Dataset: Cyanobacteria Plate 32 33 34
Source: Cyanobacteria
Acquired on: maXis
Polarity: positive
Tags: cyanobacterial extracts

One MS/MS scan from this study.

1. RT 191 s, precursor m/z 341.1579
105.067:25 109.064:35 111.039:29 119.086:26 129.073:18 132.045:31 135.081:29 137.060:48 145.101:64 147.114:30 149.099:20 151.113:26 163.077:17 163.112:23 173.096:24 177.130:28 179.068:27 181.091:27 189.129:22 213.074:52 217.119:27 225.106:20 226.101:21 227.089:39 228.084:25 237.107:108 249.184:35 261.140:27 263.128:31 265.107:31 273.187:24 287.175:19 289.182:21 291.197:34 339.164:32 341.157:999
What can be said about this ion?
By mass alone: 151.113 C10H15O+, 145.101 C11H13+, 119.086 C9H11+. Formula: undetermined. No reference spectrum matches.
